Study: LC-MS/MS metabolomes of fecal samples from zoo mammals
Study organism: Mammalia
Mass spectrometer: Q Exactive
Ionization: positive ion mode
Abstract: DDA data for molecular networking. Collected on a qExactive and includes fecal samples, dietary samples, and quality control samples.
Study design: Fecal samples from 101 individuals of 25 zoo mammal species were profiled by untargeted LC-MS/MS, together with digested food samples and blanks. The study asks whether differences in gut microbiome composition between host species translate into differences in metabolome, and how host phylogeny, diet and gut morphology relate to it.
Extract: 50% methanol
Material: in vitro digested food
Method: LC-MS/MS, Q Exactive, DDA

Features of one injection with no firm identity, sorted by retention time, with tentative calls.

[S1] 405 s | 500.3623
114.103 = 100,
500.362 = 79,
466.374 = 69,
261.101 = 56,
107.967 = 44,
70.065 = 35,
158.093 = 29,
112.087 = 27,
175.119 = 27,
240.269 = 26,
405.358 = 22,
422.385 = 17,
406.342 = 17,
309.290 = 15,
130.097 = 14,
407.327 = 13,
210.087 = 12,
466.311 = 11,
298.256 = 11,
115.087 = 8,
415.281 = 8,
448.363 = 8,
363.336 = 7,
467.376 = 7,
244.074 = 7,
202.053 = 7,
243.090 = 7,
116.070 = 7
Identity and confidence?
Precursor loses H2S to 466.374. Low-mass fragments fit 158.093 C6H12N3O2+, 130.097 C5H12N3O+, 114.103 C5H12N3+, 112.087 C5H10N3+, 70.065 C4H8N+. Possible markers: 70.065 (proline immonium). No formula scored well. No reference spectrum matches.

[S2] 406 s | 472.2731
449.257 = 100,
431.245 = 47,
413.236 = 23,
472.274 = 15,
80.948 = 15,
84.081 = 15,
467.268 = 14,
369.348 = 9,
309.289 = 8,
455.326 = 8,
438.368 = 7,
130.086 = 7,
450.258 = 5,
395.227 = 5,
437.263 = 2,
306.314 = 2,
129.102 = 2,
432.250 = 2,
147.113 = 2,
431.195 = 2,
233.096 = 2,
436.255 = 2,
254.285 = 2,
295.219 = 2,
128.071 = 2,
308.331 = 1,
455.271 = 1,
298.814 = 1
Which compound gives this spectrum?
Low-mass fragments fit 130.086 C6H12NO2+, 84.081 C5H10N+. No formula scored well. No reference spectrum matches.

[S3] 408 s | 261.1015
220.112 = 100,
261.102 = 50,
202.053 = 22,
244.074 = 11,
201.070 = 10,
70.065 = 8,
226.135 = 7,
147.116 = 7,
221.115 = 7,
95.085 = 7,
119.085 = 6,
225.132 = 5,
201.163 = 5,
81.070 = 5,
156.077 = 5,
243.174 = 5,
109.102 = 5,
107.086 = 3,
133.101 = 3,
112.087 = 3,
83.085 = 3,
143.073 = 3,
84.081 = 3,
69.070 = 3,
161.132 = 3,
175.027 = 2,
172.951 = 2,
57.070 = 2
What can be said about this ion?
Precursor loses NH3 to 244.074. Low-mass fragments fit 147.116 C11H15+, 119.085 C9H11+, 95.085 C7H11+, 81.070 C6H9+, 70.065 C4H8N+. No formula scored well. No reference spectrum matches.

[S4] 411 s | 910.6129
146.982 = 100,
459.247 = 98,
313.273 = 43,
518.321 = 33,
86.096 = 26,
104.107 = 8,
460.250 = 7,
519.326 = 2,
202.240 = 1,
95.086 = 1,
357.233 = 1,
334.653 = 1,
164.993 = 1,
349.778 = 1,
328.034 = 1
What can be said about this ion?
Low-mass fragments fit 104.107 C5H14NO+, 86.096 C5H12N+. Possible markers: 86.096 (leucine or isoleucine immonium). No formula scored well. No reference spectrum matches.

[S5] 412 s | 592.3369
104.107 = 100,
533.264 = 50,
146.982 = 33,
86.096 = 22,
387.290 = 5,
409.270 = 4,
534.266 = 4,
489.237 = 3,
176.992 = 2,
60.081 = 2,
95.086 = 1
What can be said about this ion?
Precursor loses C3H9N to 533.264. A weak lead: LPC 22:5, C30H52NO7P, [M+Na]+.

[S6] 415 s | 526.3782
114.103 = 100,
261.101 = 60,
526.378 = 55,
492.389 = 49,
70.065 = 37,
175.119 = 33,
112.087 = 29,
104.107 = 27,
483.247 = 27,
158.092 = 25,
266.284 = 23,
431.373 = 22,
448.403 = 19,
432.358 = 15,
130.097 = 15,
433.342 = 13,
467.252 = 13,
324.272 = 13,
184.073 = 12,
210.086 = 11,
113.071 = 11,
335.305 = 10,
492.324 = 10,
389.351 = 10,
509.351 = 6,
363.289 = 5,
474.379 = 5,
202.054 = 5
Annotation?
Precursor loses H2S to 492.389. Low-mass fragments fit 158.092 C6H12N3O2+, 114.103 C5H12N3+, 112.087 C5H10N3+, 104.107 C5H14NO+, 70.065 C4H8N+. Possible markers: 104.107 (choline), 70.065 (proline immonium). No formula scored well. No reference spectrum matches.

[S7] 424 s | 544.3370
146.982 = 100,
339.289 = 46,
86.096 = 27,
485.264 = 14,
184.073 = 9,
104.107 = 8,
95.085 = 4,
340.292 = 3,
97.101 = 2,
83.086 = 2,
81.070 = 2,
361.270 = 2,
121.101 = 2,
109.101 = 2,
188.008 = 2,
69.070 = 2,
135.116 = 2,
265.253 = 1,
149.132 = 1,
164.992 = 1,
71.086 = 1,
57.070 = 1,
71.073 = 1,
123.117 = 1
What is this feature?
Precursor loses C3H9N to 485.264. Probably LPC 18:1, C26H52NO7P, as [M+Na]+.

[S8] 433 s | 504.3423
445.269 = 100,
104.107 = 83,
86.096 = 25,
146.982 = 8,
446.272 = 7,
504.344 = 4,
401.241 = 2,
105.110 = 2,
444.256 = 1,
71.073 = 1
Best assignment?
Precursor loses C3H9N to 445.269. A weak lead: LPC O-16:0, C24H52NO6P, [M+Na]+.

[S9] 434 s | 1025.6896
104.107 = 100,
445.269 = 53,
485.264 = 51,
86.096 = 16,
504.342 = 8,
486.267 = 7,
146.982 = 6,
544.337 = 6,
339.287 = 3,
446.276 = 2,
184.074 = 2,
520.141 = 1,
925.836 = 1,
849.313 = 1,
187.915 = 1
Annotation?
Low-mass fragments fit 104.107 C5H14NO+, 86.096 C5H12N+. Possible markers: 104.107 (choline). No formula scored well. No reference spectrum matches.

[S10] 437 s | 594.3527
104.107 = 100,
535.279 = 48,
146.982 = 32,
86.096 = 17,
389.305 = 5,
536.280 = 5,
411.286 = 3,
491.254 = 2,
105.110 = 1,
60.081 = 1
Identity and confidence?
Precursor loses C3H9N to 535.279. A weak lead: LPC 22:4, C30H54NO7P, [M+Na]+.

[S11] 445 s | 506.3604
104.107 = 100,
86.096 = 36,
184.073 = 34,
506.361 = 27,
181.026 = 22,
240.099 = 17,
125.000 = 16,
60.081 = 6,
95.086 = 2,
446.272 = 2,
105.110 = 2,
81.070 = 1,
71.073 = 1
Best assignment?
A weak lead: LPC O-18:2, C26H52NO6P, [M+H]+.

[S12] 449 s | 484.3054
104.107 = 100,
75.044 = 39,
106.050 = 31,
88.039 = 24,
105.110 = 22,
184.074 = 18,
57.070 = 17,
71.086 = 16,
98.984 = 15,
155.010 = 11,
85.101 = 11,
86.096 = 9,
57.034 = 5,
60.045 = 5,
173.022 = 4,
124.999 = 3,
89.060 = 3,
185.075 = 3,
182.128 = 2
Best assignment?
Low-mass fragments fit 106.050 C3H8NO3+, 104.107 C5H14NO+, 88.039 C3H6NO2+, 75.044 C3H7O2+, 57.070 C4H9+. Possible markers: 104.107 (choline). No formula scored well. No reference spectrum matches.

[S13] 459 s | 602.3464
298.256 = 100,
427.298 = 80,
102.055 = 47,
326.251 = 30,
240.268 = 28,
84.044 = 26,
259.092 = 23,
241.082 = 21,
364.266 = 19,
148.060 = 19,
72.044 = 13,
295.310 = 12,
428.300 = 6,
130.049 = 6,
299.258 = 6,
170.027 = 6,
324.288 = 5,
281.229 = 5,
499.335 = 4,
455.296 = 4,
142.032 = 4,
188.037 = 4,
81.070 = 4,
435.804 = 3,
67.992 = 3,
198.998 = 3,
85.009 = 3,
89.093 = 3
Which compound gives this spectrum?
Low-mass fragments fit 148.060 C5H10NO4+, 130.049 C5H8NO3+, 102.055 C4H8NO2+, 84.044 C4H6NO+, 72.044 C3H6NO+. Possible markers: 84.044 (glutamate or glutamine fragment). Ranked ion formulas (unconfirmed): C29H52N3O8S+, score 0.45. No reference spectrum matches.

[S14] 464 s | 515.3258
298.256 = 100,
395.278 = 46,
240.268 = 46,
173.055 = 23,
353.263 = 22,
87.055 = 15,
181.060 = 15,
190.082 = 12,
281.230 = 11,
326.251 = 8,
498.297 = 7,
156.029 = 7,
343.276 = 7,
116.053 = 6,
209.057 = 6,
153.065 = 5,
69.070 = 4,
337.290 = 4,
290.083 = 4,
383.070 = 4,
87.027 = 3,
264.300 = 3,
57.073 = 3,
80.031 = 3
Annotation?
Low-mass fragments fit 173.055 C6H9N2O4+, 156.029 C6H6NO4+, 87.055 C3H7N2O+. Ranked ion formulas (unconfirmed): C25H47N4O5S+, score 0.46. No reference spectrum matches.

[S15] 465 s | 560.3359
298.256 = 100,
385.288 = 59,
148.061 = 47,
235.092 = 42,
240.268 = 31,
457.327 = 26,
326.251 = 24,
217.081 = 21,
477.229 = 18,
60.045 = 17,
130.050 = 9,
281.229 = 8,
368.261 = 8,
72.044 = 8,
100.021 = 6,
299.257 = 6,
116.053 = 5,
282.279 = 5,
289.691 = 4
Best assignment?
Low-mass fragments fit 148.061 C5H10NO4+, 130.050 C5H8NO3+, 72.044 C3H6NO+, 60.045 C2H6NO+. No formula scored well. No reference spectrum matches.

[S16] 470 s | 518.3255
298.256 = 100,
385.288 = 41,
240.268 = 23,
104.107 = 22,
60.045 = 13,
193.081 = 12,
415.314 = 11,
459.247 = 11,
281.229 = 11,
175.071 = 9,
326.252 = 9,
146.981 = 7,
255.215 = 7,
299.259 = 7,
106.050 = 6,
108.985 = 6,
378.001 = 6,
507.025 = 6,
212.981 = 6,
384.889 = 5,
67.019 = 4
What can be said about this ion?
Low-mass fragments fit 106.050 C3H8NO3+, 104.107 C5H14NO+, 60.045 C2H6NO+. Possible markers: 104.107 (choline). No formula scored well. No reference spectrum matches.

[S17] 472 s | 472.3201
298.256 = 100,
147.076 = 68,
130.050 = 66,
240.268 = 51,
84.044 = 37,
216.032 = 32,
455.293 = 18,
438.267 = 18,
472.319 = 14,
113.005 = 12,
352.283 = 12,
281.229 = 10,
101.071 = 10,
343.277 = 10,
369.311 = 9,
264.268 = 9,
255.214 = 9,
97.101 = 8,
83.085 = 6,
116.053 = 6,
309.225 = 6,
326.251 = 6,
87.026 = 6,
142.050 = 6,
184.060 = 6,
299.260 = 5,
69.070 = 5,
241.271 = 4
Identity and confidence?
Precursor loses NH3 to 455.293. Low-mass fragments fit 147.076 C5H11N2O3+, 130.050 C5H8NO3+, 101.071 C4H9N2O+, 97.101 C7H13+, 84.044 C4H6NO+. Possible markers: 84.044 (glutamate or glutamine fragment). Ranked ion formulas (unconfirmed): C24H46N3O4S+, score 0.61. Top candidate: [M+H]+ of C24H45N3O4S. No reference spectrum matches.

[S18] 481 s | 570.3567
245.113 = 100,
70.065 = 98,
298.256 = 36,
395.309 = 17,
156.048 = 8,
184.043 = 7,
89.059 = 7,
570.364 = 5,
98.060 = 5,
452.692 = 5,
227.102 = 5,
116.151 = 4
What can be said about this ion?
Low-mass fragments fit 98.060 C5H8NO+, 89.059 C4H9O2+, 70.065 C4H8N+. Possible markers: 70.065 (proline immonium). No formula scored well. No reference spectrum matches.

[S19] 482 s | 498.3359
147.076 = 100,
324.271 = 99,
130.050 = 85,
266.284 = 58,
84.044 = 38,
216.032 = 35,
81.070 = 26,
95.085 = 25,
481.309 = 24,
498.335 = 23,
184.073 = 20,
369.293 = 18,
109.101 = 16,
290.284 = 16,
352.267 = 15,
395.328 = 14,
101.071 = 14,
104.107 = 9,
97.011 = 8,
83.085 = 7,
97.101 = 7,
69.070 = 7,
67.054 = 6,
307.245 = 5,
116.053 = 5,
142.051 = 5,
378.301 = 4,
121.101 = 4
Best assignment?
Precursor loses NH3 to 481.309, C5H7NO3 to 369.293. Best ion formula, uncertain: C26H48N3O4S+.
